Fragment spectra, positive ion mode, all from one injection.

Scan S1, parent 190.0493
(89.037 6.8) (116.049 22.9)[C8H6N+ loss of C2H2O3] (144.044 36.1)[C9H6NO+ loss of CH2O2] (162.054 100.0)[C9H8NO2+ loss of CO] (163.058 10.8)
Result: [M+H]+ of C10H7NO3; a weak lead is Kynurenic acid, O=C(O)c1cc(=O)c2ccccc2[nH]1 or something close to it. RT 1.6 min.
Ranked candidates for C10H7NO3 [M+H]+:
- Kynurenic acid, O=C(O)c1cc(=O)c2ccccc2[nH]1 (0.46)
- 8-hydroxy-2-quinolinecarboxylic acid, O=C(O)c1ccc2cccc(O)c2n1 (0.05)
- not listed (0.49)

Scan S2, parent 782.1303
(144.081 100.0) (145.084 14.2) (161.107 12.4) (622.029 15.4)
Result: By mass alone: 161.107 C10H13N2+, 144.081 C10H10N+. RT 1.5 min.

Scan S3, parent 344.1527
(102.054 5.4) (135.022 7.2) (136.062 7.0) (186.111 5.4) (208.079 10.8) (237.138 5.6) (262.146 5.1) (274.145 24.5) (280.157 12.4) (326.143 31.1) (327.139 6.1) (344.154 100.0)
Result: Candidate ion formulas, none certain: C16H26NO5S+ (score 0.36, explains 65%). RT 0.7 min.

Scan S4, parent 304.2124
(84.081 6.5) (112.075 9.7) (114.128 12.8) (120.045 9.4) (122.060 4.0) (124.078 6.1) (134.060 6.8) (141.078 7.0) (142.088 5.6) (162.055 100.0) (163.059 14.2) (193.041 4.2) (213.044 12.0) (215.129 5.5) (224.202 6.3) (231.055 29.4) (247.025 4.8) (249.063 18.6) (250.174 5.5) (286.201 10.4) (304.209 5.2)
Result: Ion formula C15H30NO5+; adduct and structure open. A better scan would help confirm this. RT 3.1 min.

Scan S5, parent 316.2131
(81.070 9.1)[C6H9+] (84.078 5.4) (95.085 10.3)[C7H11+] (102.092 100.0)[C5H12NO+] (115.037 7.6) (123.041 5.1) (123.117 19.4)[C9H15+] (128.108 10.1)[C7H14NO+] (149.060 8.5)[C9H9O2+] (316.215 14.9)[C16H30NO5+ (precursor)]
Result: Ion C16H30NO5+, likely [M+H]+ of C16H29NO5; structure open. Class: Fatty Acyls. RT 2.6 min.
Ranked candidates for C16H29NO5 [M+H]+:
- COC(=O)CCC(=O)OCCN1C(C)(C)CC(O)CC1(C)C (0.11)
- CC1(C)CC(OC(=O)CCCC(=O)O)CC(C)(C)N1CCO (in silico) (0.03)
- COC(=O)CCC(=O)OC1CC(C)(C)N(CCO)C(C)(C)C1 (in silico) (0.03)
- not listed (0.83)

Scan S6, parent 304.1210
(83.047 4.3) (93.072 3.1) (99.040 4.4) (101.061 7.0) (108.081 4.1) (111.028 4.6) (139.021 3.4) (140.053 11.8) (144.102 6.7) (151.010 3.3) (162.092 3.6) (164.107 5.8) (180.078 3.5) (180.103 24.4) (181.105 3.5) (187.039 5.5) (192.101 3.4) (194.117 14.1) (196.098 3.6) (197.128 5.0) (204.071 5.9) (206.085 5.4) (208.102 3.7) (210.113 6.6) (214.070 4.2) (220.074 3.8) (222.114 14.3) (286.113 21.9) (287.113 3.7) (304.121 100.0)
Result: By mass alone: 144.102 C7H14NO2+, 108.081 C7H10N+. RT 1.3 min.

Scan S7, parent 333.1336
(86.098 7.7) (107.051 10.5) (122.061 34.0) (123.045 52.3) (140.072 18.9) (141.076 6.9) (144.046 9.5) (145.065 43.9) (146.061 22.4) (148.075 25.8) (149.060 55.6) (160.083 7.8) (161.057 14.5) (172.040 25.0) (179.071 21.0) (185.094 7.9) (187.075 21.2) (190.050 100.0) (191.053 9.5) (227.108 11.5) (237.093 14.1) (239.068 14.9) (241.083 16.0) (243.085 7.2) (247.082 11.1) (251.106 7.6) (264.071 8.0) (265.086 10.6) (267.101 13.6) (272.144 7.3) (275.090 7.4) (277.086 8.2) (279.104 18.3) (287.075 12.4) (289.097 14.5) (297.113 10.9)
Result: Neutral losses: 2 H2O to 297.113, C6H10O4 to 187.075. By mass alone: 122.061 C7H8NO+. RT 3.1 min.

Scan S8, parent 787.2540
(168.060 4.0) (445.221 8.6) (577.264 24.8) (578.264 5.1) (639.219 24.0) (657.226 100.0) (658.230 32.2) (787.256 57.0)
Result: Tentative composition C31H44N6O16P+. RT 2.7 min.

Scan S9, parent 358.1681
(101.059 2.6)[C5H9O2+] (107.049 2.9)[C7H7O+] (112.077 2.0) (135.080 5.5)[C9H11O+] (139.055 1.6)[C11H7+] (147.043 1.9) (151.056 2.6) (153.091 9.9)[C9H13O2+] (154.092 2.3) (165.075 2.1)[C6H13O5+] (177.074 4.7) (188.067 1.4) (195.084 3.1)[C11H15OS+] (204.070 1.8)[C8H14NO3S+] (206.087 4.1) (249.056 1.5) (263.071 1.4) (294.171 1.9)[C16H24NO4+ loss of CH4OS] (295.067 1.7) (312.163 7.8)[C16H26NO3S+ loss of CH2O2] (313.069 2.0) (322.146 2.7)[C17H24NO3S+ loss of 2 H2O] (340.157 33.8)[C17H26NO4S+ loss of H2O] (341.164 7.4) (342.161 2.3) (358.169 100.0)[C17H28NO5S+ (precursor)]
Result: Tentative composition C17H28NO5S+. RT 3.0 min.

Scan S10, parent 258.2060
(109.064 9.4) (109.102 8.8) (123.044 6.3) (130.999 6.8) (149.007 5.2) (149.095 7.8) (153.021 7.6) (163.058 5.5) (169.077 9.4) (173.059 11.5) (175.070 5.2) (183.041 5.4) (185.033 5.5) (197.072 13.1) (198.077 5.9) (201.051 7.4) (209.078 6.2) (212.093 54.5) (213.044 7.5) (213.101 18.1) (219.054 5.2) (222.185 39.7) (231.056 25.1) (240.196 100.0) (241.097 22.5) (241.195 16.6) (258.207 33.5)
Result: Ion formula C14H28NO3+; adduct and structure open. RT 3.1 min.

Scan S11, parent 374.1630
(105.070 2.7)[C8H9+] (112.076 1.6)[C6H10NO+] (133.066 5.0) (144.101 1.7) (151.075 10.3)[C9H11O2+] (163.058 1.8)[C10H11S+] (169.086 5.4)[C9H13O3+] (175.058 6.5)[C11H11S+] (181.069 2.9) (188.075 1.6) (193.069 6.7) (206.085 3.5)[C8H16NO3S+] (320.128 2.2) (328.157 11.1)[C16H26NO4S+ loss of CH2O2] (329.162 1.8) (338.141 4.0)[C17H24NO4S+ loss of 2 H2O] (356.152 39.9)[C17H26NO5S+ loss of H2O] (357.156 6.3) (358.150 2.8) (374.163 100.0)[C17H28NO6S+ (precursor)]
Result: Ion C17H28NO6S+, likely [M+H]+ of C17H27NO6S; structure open. RT 2.4 min.

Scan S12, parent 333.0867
(121.066 4.5) (123.043 10.8) (123.077 5.0) (135.118 4.5) (144.056 4.9) (147.045 7.3) (161.059 5.2) (167.029 5.9) (175.079 4.8) (190.048 9.2) (198.076 4.4) (203.004 9.4) (213.092 5.4) (221.010 7.9) (224.080 4.9) (239.022 8.2) (241.036 6.3) (243.064 12.3) (257.035 16.0) (258.081 6.0) (259.084 18.1) (260.088 5.0) (261.097 6.2) (272.070 4.5)[C18H10NO2+ loss of CH3NO2] (287.081 95.6)[C18H11N2O2+ loss of CH2O2] (288.082 22.8) (289.098 88.2)[C18H13N2O2+ loss of CO2] (290.099 27.9) (333.086 100.0)[C19H13N2O4+ (precursor)]
Result: Ion C19H13N2O4+, likely [M+H]+ of C19H12N2O4; structure open. RT 3.0 min.
Ranked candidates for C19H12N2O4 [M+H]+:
- O=C(O)C1=C2C(O)=Nc3cccc(c32)C2(C1)C(O)=Nc1ccccc12 (0.13)
- O=C(O)c1c2[nH]c3ccc(O)cc3c2cc2[nH]c3ccc(O)cc3c12 (0.07)
- not listed (0.80)

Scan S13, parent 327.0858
(146.084 4.1) (171.079 4.9) (177.053 9.8) (191.033 10.3) (197.061 5.1) (199.076 5.2)[C13H11O2+] (215.069 16.2) (231.084 4.0) (239.066 7.2) (243.066 65.3)[C14H11O4+ loss of C4H4O2] (244.069 10.1) (257.081 12.9)[C15H13O4+ loss of C3H2O2] (258.087 4.3) (265.089 5.3) (267.063 9.9) (285.077 100.0)[C16H13O5+ loss of C2H2O] (286.076 18.0)
Result: Ion formula C18H15O6+; adduct and structure open. A better scan would help confirm this. RT 3.2 min.

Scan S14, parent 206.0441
(104.051 5.6) (105.033 12.0)[C7H5O+] (132.044 17.0)[C8H6NO+ loss of C2H2O3] (134.063 5.0) (150.055 10.0)[C8H8NO2+ loss of C2O2] (160.039 33.5)[C9H6NO2+ loss of CH2O2] (178.050 100.0)[C9H8NO3+ loss of CO] (179.051 15.3)
Result: Tentatively xanthurenic acid, O=C(O)c1cc(O)c2cccc(O)c2n1 (C10H7NO4, [M+H]+). Class: Quinolines and derivatives. RT 0.9 min.
Ranked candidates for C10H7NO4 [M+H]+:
- xanthurenic acid, O=C(O)c1cc(O)c2cccc(O)c2n1 (0.66)
- 6-hydroxykynurenic acid, O=C(O)c1cc(=O)c2cc(O)ccc2[nH]1 (0.04)
- not listed (0.30)

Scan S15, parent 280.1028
(84.045 25.8) (84.080 19.7)[C5H10N+] (85.029 24.8)[C4H5O2+] (87.031 24.1) (96.044 16.2)[C5H6NO+] (97.028 43.0)[C5H5O2+] (98.060 25.2)[C5H8NO+] (98.984 70.0) (112.041 14.2) (114.055 31.2)[C5H8NO2+] (126.055 27.6)[C6H8NO2+] (127.039 19.5)[C6H7O3+] (128.070 14.1)[C6H10NO2+] (130.051 14.0)[C5H8NO3+] (130.087 12.9)[C6H12NO2+] (131.057 35.9) (134.060 28.6)[C8H8NO+] (142.048 12.8) (142.084 12.4) (144.066 24.0)[C6H10NO3+] (145.051 12.2) (152.072 19.2) (162.054 25.8)[C9H8NO2+] (168.065 14.1)[C8H10NO3+] (180.065 77.0)[C9H10NO3+] (196.097 16.6) (198.077 31.2)[C9H12NO4+ loss of CH6O4] (198.112 40.8) (211.942 14.2) (216.087 33.8)[C9H14NO5+ loss of CH2O2 + H2O] (216.124 100.0) (226.072 23.2)[C10H12NO5+ loss of 3 H2O] (244.081 25.3)[C10H14NO6+ loss of 2 H2O] (244.115 40.0) (246.095 14.0) (262.129 45.3)
Result: Tentative composition C10H18NO8+. RT 0.3 min.

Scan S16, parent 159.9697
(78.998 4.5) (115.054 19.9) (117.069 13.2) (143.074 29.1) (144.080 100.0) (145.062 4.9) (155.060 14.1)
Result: Not annotated. RT 1.5 min.

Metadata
Species: Ceratotherium simum simum
MS platform: maXis
Study design: Untargeted metabolomics of fecal extracts from southern white rhinoceros sampled as numbered animals and wells.
Preparation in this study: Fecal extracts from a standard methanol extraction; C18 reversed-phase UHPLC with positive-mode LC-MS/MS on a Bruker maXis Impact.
Sample metadata: method: C18 RP-UHPLC, positive mode, Bruker maXis Impact; extract: methanol; material: feces
Project: SD Zoo - TheWilds - Maxis
Repository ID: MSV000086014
